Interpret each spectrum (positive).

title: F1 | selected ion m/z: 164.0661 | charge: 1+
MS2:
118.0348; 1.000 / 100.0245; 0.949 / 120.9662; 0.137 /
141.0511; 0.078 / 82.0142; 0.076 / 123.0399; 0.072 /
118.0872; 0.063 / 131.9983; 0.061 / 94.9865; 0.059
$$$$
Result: Reads as magnesium adduct ion (MgC6H10N3O+). Estimated probability 0.65. tR 11.3 min. Collision energy 35.

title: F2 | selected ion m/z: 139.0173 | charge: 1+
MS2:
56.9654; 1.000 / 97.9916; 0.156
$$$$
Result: Reads as calcium adduct ion (CaC4H7N2O+). A better scan would help confirm this. Estimated probability 0.90. tR 11.3 min. Collision energy 35.

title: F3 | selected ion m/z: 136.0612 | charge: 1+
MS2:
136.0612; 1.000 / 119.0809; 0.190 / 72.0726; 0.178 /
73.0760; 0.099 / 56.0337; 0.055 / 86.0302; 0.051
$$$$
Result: Tentative composition C5H6N5+. The spectrum may be mixed. tR 11.4 min. Collision energy 35.

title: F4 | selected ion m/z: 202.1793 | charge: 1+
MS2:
202.1793; 1.000 C11H24NO2+ precursor / 102.0912; 0.359 C5H12NO+ (C6H12O lost) / 62.0605; 0.091 C2H8NO+ (C9H16O lost) /
55.9900; 0.023 / 71.9854; 0.022 / 58.9705; 0.020 /
51.0211; 0.019
$$$$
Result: [M+H]+ of C11H23NO2, probably 4-Hydroxy-1-(2-hydroxyethyl)-2,2,6,6-tetramethylpiperidine, CC1(C)CC(O)CC(C)(C)N1CCO. Likely class: Piperidines. Estimated probability 0.77. tR 11.5 min. Collision energy 35.
Ranked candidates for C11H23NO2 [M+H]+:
4-Hydroxy-1-(2-hydroxyethyl)-2,2,6,6-tetramethylpiperidine, CC1(C)CC(O)CC(C)(C)N1CCO: 0.77
1-(2-hydroxyethyl)-2,2,5,6-tetramethylpiperidin-4-ol, CC1C(O)CC(C)(C)N(CCO)C1C: 0.04
1-(2-hydroxyethyl)-2,2,5,5-tetramethylpiperidin-4-ol, CC1(C)CN(CCO)C(C)(C)CC1O: 0.04
none of these: 0.15

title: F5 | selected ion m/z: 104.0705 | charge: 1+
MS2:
86.0603; 1.000 C4H8NO+ (H2O lost) / 104.0706; 0.729 C4H10NO2+ precursor / 57.0341; 0.180 C3H5O+ (CH5NO lost) /
87.0443; 0.158 C4H7O2+ (NH3 lost) / 60.0811; 0.091 C3H10N+ (CO2 lost) / 58.0656; 0.069 C3H8N+ (CH2O2 lost) /
75.0444; 0.040 C3H7O2+ (CH3N lost) / 87.0635; 0.031
$$$$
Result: [M+H]+ of C4H9NO2; best candidate, uncertain: 3-aminoisobutanoic acid, CC(CN)C(=O)O. Estimated probability 0.61. tR 11.5 min. Collision energy 35.
Ranked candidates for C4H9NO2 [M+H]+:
3-aminoisobutanoic acid, CC(CN)C(=O)O: 0.61
none of these: 0.39

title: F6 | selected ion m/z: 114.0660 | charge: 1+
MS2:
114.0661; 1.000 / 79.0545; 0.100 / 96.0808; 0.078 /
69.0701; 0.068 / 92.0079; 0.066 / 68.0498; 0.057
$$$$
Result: Composition C4H8N3O+; not identified further. A better scan would help confirm this. The spectrum may be mixed. tR 11.4 min. Collision energy 35.

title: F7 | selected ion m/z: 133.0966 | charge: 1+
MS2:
70.0656; 1.000 C4H8N+ (CH5NO2 lost) / 116.0704; 0.834 C5H10NO2+ (NH3 lost) / 115.0865; 0.120 C5H11N2O+ (H2O lost) /
133.0966; 0.049 C5H13N2O2+ precursor
$$$$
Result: [M+H]+ of C5H12N2O2, probably Ornithine, NCCCC(N)C(=O)O. Estimated probability 0.83. tR 11.4 min. Collision energy 35.
Ranked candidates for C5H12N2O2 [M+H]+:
Ornithine, NCCCC(N)C(=O)O: 0.83
none of these: 0.17

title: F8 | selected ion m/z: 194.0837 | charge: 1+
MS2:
194.0838; 1.000 C7H16NO3S+ precursor / 72.0812; 0.467 C4H10N+ (C3H6O3S lost) / 123.0108; 0.291 C3H7O3S+ (C4H9N lost) /
147.0799; 0.255 / 135.0435; 0.077 / 141.0209; 0.042 /
176.9606; 0.030 / 71.0732; 0.022 / 148.1107; 0.018 /
97.9880; 0.014
$$$$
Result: Tentative composition C7H16NO3S+. Estimated probability 0.77. tR 11.5 min. Collision energy 35.

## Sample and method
Organism or sample type: Mus musculus
Acquired on: Thermo Q Exactive Orbitrap
Study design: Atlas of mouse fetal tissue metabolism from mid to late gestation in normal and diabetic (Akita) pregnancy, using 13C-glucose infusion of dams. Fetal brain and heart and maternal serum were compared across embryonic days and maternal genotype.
Genotype: wild type dam
Time: embryonic day 18
Material: fetal brain
Health: normal pregnancy (euglycemic)
Treatment: 13C-glucose infusion of dam for 3 hours
Study: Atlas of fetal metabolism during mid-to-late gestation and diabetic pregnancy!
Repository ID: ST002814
